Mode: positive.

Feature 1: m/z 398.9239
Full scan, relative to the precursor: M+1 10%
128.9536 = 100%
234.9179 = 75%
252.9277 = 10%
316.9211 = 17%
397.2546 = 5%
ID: Likely inorganic or metal-containing ion. Estimated probability 0.80. It comes off at 0.4 min.

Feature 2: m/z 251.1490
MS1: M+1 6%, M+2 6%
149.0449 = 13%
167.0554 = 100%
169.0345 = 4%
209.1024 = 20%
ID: Precursor loses C3H6 to 209.1024. No formula scored well. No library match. It comes off at 1.6 min.

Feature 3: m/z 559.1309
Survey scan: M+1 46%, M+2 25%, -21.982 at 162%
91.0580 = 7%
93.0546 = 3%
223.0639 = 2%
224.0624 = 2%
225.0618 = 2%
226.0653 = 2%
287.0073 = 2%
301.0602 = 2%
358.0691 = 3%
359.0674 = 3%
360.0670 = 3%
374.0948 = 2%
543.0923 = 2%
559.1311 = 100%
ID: Candidate ion formulas, none certain: C31H24N2NaO5S+ (score 0.44, explains 89%). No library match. It comes off at 1.8 min.

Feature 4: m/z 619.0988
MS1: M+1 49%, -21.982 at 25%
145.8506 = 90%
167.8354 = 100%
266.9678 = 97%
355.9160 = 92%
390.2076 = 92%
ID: Likely inorganic or metal-containing ion. Estimated probability 0.65. It comes off at 2.1 min.

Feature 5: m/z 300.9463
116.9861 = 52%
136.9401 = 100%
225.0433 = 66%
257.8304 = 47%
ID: Likely inorganic or metal-containing ion. Estimated probability 0.65. The spectrum may be mixed. It comes off at 3.5 min.

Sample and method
Organism or sample type: Homo sapiens
MS platform: Thermo Scientific Q Exactive Orbitrap
Treatment: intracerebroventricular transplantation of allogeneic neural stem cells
Material: cerebrospinal fluid
Clinical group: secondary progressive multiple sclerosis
Time: 1 month after transplantation
Method: lipidomics positive mode
Run details: time group: FU1
Study: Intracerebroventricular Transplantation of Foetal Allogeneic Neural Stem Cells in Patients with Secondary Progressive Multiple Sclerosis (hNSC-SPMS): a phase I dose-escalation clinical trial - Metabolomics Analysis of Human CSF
